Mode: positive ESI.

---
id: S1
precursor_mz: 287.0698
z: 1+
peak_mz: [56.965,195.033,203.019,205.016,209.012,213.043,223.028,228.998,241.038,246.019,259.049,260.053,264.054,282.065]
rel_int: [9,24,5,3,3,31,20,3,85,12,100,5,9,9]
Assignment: Reads as metal adduct ion. (p = 0.57). It comes off at 2.6 min.

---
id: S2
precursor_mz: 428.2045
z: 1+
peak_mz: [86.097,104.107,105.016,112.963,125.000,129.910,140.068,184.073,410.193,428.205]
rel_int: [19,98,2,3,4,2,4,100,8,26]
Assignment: Peaks explained: 184.073 C5H15NO4P+, 104.107 C5H14NO+, 86.097 C5H12N+. Probably LPC 9:1;O2, C17H34NO9P, as [M+H]+. (p = 0.77). It comes off at 2.7 min.

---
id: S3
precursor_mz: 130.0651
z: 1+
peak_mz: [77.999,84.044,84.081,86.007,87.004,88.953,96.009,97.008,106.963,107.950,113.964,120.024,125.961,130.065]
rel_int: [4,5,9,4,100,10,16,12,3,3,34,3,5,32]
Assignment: Best ion formula, uncertain: C9H8N+. This ion alone may not settle the call. Some main peaks are unassigned, so the spectrum may be mixed. It comes off at 2.8 min.

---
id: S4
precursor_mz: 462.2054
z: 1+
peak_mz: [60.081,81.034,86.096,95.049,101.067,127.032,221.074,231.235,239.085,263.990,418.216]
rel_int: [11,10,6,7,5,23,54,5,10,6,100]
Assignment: Neutral losses: CO2 to 418.216. Ranked ion formulas (unconfirmed): C23H32N3O5S+, score 0.75. The first would be C23H31N3O5S as [M+H]+. Assuming C23H32N3O5S+: peaks explained: 418.216 C22H32N3O3S+, 221.074 C11H13N2OS+, 127.032 C5H7N2S+, 95.049 C6H7O+, 81.034 C5H5O+, 60.081 C3H10N+. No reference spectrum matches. It comes off at 3.1 min.

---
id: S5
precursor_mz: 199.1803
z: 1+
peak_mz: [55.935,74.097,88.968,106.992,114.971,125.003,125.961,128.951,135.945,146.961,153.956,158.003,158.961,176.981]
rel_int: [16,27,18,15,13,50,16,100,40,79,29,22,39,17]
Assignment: Ion C11H23N2O+, likely [M+H]+ of C11H22N2O; structure open. Some main peaks are unassigned, so the spectrum may be mixed. It comes off at 3.1 min.

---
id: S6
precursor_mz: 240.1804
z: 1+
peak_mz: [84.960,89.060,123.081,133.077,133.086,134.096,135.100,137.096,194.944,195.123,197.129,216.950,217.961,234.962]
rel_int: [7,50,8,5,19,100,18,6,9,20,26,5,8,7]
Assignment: Neutral losses: C2H7N to 195.123. Best ion formula, uncertain: C10H26NO5+. This spectrum alone may not be enough to confirm it. Some main peaks are unassigned, so the spectrum may be mixed. It comes off at 3.1 min.

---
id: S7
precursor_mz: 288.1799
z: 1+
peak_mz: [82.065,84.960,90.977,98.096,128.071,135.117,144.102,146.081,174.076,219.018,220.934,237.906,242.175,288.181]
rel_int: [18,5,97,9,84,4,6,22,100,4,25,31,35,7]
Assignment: Neutral losses: CH2O2 to 242.175. Best ion formula, uncertain: C14H26NO5+. This ion alone may not settle the call. (p = 0.63). It comes off at 3.1 min.

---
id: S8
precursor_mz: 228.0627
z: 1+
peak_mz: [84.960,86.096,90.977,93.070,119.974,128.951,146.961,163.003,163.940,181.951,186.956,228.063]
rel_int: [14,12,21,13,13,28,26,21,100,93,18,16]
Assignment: Reads as inorganic or metal-containing ion. (p = 0.80). It comes off at 3.2 min.

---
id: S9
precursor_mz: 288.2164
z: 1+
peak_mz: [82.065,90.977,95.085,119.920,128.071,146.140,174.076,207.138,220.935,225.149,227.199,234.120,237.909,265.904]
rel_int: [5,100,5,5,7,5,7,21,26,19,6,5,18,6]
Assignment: Reads as inorganic or metal-containing ion. (p = 0.80). It comes off at 3.3 min.

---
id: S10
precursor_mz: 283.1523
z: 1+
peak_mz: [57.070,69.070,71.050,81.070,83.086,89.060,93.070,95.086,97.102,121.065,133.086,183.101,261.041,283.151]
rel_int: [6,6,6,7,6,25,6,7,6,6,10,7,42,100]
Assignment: Fragments with one fitting formula: 133.086 C6H13O3+, 97.102 C7H13+, 95.086 C7H11+, 89.060 C4H9O2+, 83.086 C6H11+, 81.070 C6H9+, 71.050 C4H7O+, 57.070 C4H9+. Formula: undetermined. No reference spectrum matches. It comes off at 3.3 min.

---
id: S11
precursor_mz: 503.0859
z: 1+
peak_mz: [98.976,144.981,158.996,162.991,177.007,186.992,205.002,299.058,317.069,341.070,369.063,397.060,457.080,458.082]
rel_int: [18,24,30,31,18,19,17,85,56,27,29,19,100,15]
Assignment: Neutral losses: CH2O2 to 457.080. Formula: undetermined. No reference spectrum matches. It comes off at 3.3 min.

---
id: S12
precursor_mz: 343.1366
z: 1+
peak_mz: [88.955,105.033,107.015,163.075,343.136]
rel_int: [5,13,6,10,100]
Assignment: Best ion formula, uncertain: C19H20NO5+. The selected precursor is its M+1 isotope peak. (p = 0.68). It comes off at 3.3 min.

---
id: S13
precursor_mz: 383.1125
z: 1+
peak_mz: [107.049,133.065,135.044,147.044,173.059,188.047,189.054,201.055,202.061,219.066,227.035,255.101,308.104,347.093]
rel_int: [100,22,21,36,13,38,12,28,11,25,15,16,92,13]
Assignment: Neutral losses: 2 H2O to 347.093. Best ion formula, uncertain: C21H19O7+. (p = 0.69). It comes off at 3.3 min.

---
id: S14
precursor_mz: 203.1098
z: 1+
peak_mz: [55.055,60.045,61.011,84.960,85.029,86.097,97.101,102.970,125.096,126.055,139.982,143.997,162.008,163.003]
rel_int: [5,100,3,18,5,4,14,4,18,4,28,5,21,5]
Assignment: The ion is C10H19O2S+. This scan alone may not settle the call. Some main peaks are unassigned, so the spectrum may be mixed. It comes off at 3.3 min.

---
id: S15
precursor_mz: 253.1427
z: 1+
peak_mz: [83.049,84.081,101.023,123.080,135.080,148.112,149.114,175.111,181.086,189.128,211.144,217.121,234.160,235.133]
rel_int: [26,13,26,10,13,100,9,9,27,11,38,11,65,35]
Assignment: Neutral losses: H2O to 235.133, 2 H2O to 217.121, CH2O2 + H2O to 189.128. Fragments with one fitting formula: 148.112 C10H14N+, 101.023 C4H5O3+, 84.081 C5H10N+, 83.049 C5H7O+. Formula: undetermined. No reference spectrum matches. It comes off at 3.4 min.

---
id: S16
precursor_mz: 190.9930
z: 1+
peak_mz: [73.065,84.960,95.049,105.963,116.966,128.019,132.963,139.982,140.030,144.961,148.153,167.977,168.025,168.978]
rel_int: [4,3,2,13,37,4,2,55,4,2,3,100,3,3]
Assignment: Reads as inorganic or metal-containing ion. (p = 0.80). It comes off at 3.4 min.

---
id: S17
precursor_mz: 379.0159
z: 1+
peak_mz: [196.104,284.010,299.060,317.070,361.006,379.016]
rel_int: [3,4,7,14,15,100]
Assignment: Neutral losses: H2O to 361.006, SO3 to 299.060. Formula: undetermined. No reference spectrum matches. It comes off at 3.4 min.

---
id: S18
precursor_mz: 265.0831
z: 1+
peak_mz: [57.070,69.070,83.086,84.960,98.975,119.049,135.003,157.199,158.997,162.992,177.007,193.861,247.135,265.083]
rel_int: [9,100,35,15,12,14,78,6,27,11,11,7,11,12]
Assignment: Best ion formula, uncertain: C12H18KO4+. This ion alone may not settle the call. It comes off at 3.4 min.

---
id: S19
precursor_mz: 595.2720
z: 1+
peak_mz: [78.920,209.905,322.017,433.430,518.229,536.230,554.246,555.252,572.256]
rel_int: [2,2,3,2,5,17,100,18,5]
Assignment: Best ion formula, uncertain: C26H47N2O9S2+. This ion alone may not settle the call. (p = 0.62). It comes off at 3.7 min.

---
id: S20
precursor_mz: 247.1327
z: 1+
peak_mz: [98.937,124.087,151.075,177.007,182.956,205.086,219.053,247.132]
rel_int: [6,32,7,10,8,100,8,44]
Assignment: Neutral losses: C3H6 to 205.086. The ion is C15H19O3+. This scan alone may not settle the call. (p = 0.97). It comes off at 3.9 min.

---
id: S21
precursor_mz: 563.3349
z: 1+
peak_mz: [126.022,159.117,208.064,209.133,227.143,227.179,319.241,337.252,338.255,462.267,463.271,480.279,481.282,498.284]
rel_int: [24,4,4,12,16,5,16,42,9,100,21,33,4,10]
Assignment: Peaks explained: 480.279 C26H42NO5S+, 462.267 C26H40NO4S+. Ion C27H51N2O8S+, likely [M+NH4]+ of C27H47NO8S; structure open. (p = 0.82). It comes off at 4.1 min.
Ranked candidates for C27H47NO8S [M+NH4]+: CC(CCC(=O)NCCS(=O)(=O)O)C1CCC2C3C(O)CC4CC(OCO)CCC4(C)C3CC(O)C12C (in silico), p=11%; CC(CCC(=O)NCCS(=O)(=O)O)C1CCC2C3C(OCO)CC4CC(O)CCC4(C)C3CC(O)C12C (in silico), p=3%; not listed, p=86%

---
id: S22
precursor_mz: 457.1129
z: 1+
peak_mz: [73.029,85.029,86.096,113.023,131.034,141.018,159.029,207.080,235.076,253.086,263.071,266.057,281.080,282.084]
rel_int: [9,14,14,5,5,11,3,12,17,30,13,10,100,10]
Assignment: Neutral losses: C6H8O6 to 281.080. Fragments with one fitting formula: 141.018 C6H5O4+, 86.096 C5H12N+, 85.029 C4H5O2+, 73.029 C3H5O2+. Formula: undetermined. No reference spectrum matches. It comes off at 4.3 min.

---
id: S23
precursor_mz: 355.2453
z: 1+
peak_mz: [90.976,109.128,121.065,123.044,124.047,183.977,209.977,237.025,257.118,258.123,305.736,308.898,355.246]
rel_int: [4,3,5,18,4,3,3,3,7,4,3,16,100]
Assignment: The ion is C18H36NaO5+. This ion alone may not settle the call. It comes off at 4.4 min.

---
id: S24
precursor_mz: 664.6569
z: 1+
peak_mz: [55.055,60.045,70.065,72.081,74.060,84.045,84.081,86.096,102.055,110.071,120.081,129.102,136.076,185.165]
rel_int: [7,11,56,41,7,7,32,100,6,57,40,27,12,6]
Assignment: Fragments with one fitting formula: 136.076 C8H10NO+, 129.102 C6H13N2O+, 120.081 C8H10N+, 110.071 C5H8N3+, 86.096 C5H12N+, 84.081 C5H10N+, 72.081 C4H10N+, 70.065 C4H8N+. Formula: undetermined. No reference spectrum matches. It comes off at 4.4 min.

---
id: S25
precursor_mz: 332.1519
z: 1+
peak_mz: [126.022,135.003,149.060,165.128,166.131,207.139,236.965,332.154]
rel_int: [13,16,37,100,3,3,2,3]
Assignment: Fragments with one fitting formula: 165.128 C11H17O+. Ranked ion formulas (unconfirmed): C15H26NO5S+, score 0.23. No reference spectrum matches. It comes off at 4.5 min.

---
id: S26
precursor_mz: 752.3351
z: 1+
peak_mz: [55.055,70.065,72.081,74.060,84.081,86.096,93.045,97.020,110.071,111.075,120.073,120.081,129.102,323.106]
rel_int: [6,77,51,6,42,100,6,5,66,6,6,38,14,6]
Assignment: Fragments with one fitting formula: 129.102 C6H13N2O+, 120.081 C8H10N+, 110.071 C5H8N3+, 86.096 C5H12N+, 84.081 C5H10N+, 72.081 C4H10N+, 70.065 C4H8N+, 55.055 C4H7+. Formula: undetermined. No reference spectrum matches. It comes off at 4.5 min.

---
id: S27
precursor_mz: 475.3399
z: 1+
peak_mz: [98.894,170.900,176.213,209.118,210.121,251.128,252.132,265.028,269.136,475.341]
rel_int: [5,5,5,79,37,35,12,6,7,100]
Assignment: Best ion formula, uncertain: C29H47O5+. This scan alone may not settle the call. (p = 0.57). It comes off at 4.5 min.

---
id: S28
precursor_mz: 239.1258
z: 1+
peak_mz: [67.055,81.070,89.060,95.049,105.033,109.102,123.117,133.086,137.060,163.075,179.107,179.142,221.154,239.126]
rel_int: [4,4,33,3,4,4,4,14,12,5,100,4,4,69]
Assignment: Ion C11H20NaO4+, likely [M+Na]+ of C11H20O4; structure open. This ion alone may not settle the call. (p = 0.72). It comes off at 4.6 min.

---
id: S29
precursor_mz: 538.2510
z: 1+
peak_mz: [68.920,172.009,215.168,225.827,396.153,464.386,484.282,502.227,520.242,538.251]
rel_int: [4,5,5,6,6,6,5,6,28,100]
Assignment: Neutral losses: H2O to 520.242. Best ion formula, uncertain: C30H34F2N3O4+. This scan alone may not settle the call. (p = 0.70). It comes off at 4.6 min.
Ranked candidates for C30H33F2N3O4 [M+H]+: CC(C)(O)c1ccc(CN2CCC(c3ccc4ncc(C5CCC(=O)NC5=O)cc4c3F)C(C)(O)C2)cc1F, p=7%; Cc1cccc(C(F)F)c1Oc1ccc(C(C)(C)O)cc1-c1cn(C)c(=O)c2[nH]c(C(=O)NC(C)(C)C)cc12, p=4%; not listed, p=89%
